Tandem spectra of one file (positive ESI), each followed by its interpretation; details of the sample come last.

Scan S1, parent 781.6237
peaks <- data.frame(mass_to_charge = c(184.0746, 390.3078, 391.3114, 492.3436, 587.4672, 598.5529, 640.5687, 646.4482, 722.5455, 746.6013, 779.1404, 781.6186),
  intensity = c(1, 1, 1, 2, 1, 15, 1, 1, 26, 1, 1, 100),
  ann = c(NA, NA, NA, NA, NA, "C38H73NNaO2+", NA, NA, "C40H78NNaO6P+ loss of C3H9N", NA, NA, "C43H87N2NaO6P+ precursor"))
Interpretation: Ion C43H87N2NaO6P+, likely [M+Na]+ of C43H87N2O6P; structure open. Class: Sphingolipids. Estimated probability 0.95. Retention time: 7.1 min.

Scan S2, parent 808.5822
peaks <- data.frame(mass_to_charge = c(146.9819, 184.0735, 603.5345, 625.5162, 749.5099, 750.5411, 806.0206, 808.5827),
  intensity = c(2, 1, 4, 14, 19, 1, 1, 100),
  ann = c("C2H5NaO4P+", NA, NA, NA, "C41H75NaO8P+ loss of C3H9N", NA, NA, "C44H84NNaO8P+ precursor"))
Interpretation: Ion formula probably C44H84NNaO8P+. Class: Glycerophospholipids. Estimated probability 0.64. Retention time: 6.8 min.

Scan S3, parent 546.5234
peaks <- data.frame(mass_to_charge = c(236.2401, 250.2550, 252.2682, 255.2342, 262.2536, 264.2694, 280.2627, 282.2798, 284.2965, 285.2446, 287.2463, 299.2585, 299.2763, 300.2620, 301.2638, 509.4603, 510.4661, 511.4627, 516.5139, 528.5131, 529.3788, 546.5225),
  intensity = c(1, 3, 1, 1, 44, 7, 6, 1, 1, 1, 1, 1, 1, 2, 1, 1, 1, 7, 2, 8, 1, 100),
  ann = c(NA, NA, NA, NA, "C18H32N+", "C18H34N+", "C18H34NO+", NA, NA, NA, NA, NA, NA, NA, NA, NA, NA, NA, "C35H66NO+ loss of CH2O", "C36H66NO+ loss of H2O", NA, "C36H68NO2+ precursor"))
Interpretation: A weak lead: Cer 36:2;O2, C36H69NO3, [M+H-H2O]+. Estimated probability 0.59. Retention time: 6.9 min.

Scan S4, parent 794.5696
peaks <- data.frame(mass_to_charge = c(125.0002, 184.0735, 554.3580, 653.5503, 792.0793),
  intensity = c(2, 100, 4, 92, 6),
  ann = c(NA, "C5H15NO4P+", NA, NA, NA))
Interpretation: Ion formula probably C45H81NO8P+. Class: Glycerophospholipids. Estimated probability 0.82. Retention time: 6.9 min.

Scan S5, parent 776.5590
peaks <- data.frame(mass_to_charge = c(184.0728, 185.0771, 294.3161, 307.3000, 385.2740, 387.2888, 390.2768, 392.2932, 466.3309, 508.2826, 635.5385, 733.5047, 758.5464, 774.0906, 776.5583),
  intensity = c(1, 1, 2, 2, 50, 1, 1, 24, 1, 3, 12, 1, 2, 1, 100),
  ann = c(NA, NA, NA, NA, NA, NA, NA, "C20H43NO4P+", NA, "C27H43NO6P+", NA, NA, NA, NA, "C45H79NO7P+ precursor"))
Interpretation: A weak lead: PE O-40:7, C45H78NO7P, [M+H]+. Estimated probability 0.51. Retention time: 7.1 min.

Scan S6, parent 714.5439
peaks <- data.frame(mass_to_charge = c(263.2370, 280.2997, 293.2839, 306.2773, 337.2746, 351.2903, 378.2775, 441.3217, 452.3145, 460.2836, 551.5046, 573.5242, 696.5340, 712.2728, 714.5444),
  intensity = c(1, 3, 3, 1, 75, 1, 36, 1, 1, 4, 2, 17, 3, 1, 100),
  ann = c(NA, NA, NA, NA, "C21H37O3+", NA, "C19H41NO4P+", NA, NA, "C23H43NO6P+", NA, "C38H69O3+", NA, NA, "C40H77NO7P+ precursor"))
Interpretation: Ion formula probably C40H77NO7P+. Retention time: 6.9 min.

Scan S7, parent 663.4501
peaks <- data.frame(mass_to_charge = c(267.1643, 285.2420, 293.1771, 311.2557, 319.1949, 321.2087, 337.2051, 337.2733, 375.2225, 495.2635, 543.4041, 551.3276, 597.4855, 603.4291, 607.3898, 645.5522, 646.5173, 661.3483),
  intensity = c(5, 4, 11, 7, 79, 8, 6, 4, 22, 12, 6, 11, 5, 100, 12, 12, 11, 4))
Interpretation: Mass differences fit C4H8 to 607.3898, C2H4O2 to 603.4291. Retention time: 7.0 min.

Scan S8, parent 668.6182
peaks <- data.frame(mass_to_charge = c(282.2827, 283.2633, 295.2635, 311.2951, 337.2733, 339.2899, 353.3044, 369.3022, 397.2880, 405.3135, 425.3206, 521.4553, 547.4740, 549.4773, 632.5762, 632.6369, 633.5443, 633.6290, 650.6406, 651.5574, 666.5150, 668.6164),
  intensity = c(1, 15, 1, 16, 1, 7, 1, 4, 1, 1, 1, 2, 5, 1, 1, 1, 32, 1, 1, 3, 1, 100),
  ann = c(NA, "C18H35O2+", NA, "C20H39O2+", NA, "C21H39O3+", NA, "C22H41O4+", NA, NA, NA, NA, NA, NA, NA, NA, NA, NA, NA, NA, NA, "C41H82NO5+ precursor"))
Interpretation: Ion formula C41H82NO5+; adduct and structure open. Estimated probability 0.94. Retention time: 6.9 min.

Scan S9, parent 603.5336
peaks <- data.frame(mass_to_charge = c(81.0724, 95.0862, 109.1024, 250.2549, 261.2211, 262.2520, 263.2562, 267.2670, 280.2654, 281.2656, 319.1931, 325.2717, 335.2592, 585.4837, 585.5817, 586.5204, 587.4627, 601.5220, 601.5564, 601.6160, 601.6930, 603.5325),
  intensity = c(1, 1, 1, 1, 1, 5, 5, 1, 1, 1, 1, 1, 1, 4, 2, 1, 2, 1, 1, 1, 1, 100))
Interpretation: By mass alone: 95.0862 C7H11+. Retention time: 7.0 min.

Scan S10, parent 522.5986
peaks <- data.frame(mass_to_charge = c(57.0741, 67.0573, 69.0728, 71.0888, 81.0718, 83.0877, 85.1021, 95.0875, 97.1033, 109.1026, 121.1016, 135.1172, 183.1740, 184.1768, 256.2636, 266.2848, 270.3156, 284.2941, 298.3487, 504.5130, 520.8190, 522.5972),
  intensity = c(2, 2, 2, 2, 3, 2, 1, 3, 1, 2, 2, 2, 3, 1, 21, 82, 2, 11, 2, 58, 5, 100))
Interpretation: Ion formula probably C36H76N+. Retention time: 6.9 min.

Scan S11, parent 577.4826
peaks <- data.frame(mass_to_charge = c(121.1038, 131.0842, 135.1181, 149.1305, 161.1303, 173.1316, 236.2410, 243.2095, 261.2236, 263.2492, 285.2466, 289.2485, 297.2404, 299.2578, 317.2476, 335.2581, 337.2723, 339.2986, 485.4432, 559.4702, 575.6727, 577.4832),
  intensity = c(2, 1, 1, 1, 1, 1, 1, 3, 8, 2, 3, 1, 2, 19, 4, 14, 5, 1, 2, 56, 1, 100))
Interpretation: Ion formula probably C36H65O5+. Retention time: 6.9 min.

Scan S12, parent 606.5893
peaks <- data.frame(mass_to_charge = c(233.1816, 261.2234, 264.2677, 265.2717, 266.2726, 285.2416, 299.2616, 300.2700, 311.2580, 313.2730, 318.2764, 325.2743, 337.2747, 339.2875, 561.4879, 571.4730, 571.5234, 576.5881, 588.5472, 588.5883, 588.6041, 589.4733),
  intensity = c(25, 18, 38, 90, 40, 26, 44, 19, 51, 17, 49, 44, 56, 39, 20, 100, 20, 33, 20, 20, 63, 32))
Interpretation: No confident match or formula. Retention time: 7.2 min.

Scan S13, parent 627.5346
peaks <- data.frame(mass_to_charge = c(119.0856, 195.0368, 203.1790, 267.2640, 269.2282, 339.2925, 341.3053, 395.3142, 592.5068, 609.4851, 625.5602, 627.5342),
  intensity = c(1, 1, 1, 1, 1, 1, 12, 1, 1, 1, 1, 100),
  ann = c("C9H11+", NA, "C15H23+", NA, "C20H29+", NA, "C21H41O3+", NA, NA, NA, NA, "C41H71O4+ precursor"))
Interpretation: Ion formula probably C41H71O4+. Class: Glycerolipids. Estimated probability 0.81. Retention time: 6.9 min.

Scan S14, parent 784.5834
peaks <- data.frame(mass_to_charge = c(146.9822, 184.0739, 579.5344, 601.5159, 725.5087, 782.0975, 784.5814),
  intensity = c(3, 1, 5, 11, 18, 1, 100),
  ann = c("C2H5NaO4P+", NA, NA, "C37H70NaO4+", "C39H75NaO8P+ loss of C3H9N", NA, "C42H84NNaO8P+ precursor"))
Interpretation: Ion formula probably C42H84NNaO8P+. Estimated probability 0.63. Retention time: 7.1 min.

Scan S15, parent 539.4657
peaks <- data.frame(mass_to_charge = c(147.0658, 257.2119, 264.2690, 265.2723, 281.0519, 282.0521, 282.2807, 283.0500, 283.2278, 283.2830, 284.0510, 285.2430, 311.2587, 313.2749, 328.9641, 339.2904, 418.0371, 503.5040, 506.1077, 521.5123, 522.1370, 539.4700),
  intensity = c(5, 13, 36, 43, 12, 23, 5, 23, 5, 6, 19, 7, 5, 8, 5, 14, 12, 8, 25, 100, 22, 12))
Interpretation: Ion formula probably C33H63O5+. This scan alone may not settle the call. Some main peaks are unassigned, so the spectrum may be mixed. Retention time: 6.8 min.

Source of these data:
Source: Homo sapiens
Method: QTOF positive mode
Material: white subcutaneous adipose tissue
Data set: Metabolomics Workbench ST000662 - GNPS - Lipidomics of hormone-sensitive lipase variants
Keywords: Metabolomics Workbench, ST000662, MS analysis
MassIVE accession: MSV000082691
